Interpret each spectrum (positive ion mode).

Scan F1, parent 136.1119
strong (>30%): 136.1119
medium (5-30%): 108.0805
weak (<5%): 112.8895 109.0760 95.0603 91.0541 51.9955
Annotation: Best ion formula, uncertain: C9H14N+. This spectrum alone may not be enough to confirm it. Confidence 0.74. RT 719 s.
Peak formulas, by exact mass: 91.0541 C7H7+ loss of C2H7N | 108.0805 C7H10N+ loss of C2H4 | 136.1119 C9H14N+ (precursor)

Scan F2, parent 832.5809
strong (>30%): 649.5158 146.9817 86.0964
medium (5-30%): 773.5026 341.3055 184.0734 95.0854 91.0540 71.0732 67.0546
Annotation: Ion C46H84NNaO8P+, likely [M+Na]+ of C46H84NO8P; structure open. Confidence 0.84. RT 622 s.
Peak formulas, by exact mass: 67.0546 C5H7+ | 86.0964 C5H12N+ | 91.0540 C7H7+ | 95.0854 C7H11+ | 146.9817 C2H5NaO4P+ | 341.3055 C21H41O3+

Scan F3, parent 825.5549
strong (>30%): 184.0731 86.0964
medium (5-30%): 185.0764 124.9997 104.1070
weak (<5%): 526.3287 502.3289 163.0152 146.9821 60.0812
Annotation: Unknown. RT 633 s.

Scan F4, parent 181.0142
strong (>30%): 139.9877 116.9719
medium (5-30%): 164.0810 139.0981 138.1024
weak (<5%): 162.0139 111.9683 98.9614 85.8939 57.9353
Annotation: Likely inorganic or metal-containing ion. Confidence 0.80. RT 681 s.

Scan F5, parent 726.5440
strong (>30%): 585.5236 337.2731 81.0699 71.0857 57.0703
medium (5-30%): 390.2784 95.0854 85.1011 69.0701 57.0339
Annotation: Likely the lipid PE O-36:4 (C41H76NO7P, [M+H]+). Confidence 0.86. RT 640 s.
Peak formulas, by exact mass: 57.0339 C3H5O+ | 57.0703 C4H9+ | 69.0701 C5H9+ | 71.0857 C5H11+ | 81.0699 C6H9+ | 85.1011 C6H13+ | 95.0854 C7H11+ | 337.2731 C21H37O3+ | 585.5236 C39H69O3+

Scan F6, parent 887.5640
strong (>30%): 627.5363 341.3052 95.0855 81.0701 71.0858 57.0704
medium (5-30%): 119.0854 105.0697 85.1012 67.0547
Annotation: No annotation. RT 611 s.

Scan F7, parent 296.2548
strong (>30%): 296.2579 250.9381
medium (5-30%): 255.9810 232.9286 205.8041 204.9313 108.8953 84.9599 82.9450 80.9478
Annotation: Likely inorganic or metal-containing ion. Confidence 0.80. RT 619 s.

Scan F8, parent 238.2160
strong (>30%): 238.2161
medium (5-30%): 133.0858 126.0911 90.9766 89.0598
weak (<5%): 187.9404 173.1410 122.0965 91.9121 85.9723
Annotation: Best ion formula, uncertain: C15H28NO+. A better scan would help confirm this. RT 633 s.

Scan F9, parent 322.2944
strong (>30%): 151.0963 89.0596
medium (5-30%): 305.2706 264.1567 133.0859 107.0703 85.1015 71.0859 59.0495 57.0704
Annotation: [M+NH4]+ of C17H36O4; a weak lead is 2-[2-(2-undecoxyethoxy)ethoxy]ethanol, CCCCCCCCCCCOCCOCCOCCO or something close to it. Likely class: Organooxygen compounds. Confidence 0.55. RT 645 s.
Peak formulas, by exact mass: 57.0704 C4H9+ | 59.0495 C3H7O+ | 71.0859 C5H11+ | 85.1015 C6H13+ | 107.0703 C4H11O3+ | 151.0963 C6H15O4+
Ranked candidates for C17H36O4 [M+NH4]+: 2-[2-(2-undecoxyethoxy)ethoxy]ethanol, CCCCCCCCCCCOCCOCCOCCO (55%) | none of these (45%)

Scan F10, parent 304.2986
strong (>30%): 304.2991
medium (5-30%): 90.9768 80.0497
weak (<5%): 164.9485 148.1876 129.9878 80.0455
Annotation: Best ion formula, uncertain: C21H38N+. A better scan would help confirm this. RT 702 s.

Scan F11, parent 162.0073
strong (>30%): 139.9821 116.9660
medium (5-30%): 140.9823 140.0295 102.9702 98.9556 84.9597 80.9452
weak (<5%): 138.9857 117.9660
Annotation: Likely inorganic or metal-containing ion. Confidence 0.80. RT 596 s.

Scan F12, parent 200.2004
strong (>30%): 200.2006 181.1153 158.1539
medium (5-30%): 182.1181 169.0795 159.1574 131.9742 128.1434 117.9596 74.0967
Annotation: Ion C12H26NO+, likely [M+H]+ of C12H25NO; structure open. RT 638 s.

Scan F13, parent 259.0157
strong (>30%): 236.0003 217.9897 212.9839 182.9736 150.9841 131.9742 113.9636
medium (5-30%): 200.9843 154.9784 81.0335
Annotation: Likely inorganic or metal-containing ion. Confidence 0.80. RT 612 s.

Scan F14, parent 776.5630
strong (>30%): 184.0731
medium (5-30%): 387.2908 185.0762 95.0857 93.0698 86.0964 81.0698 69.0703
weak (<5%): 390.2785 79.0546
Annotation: Unknown. RT 630 s.

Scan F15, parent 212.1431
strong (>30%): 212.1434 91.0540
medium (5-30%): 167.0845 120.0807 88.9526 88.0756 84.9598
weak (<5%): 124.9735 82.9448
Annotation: Likely dibemethine, CN(Cc1ccccc1)Cc1ccccc1 (C15H17N, [M+H]+). Confidence 0.73. RT 608 s.
Peak formulas, by exact mass: 91.0540 C7H7+ benzyl/tropylium | 120.0807 C8H10N+ from *N(C)Cc1ccccc1 | 167.0845 C13H11+ loss of C2H7N | 212.1434 C15H18N+ (precursor)
Ranked candidates: dibemethine, CN(Cc1ccccc1)Cc1ccccc1 as [M+H]+ (73%) | benzyl-dimethyl-phenylazanium, C[N+](C)(Cc1ccccc1)c1ccccc1 as [M]+ (5%) | none of these (22%)

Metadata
MS platform: Q Exactive
Run type: blank
Method: Luna 1.6 um C18 Polar
Title: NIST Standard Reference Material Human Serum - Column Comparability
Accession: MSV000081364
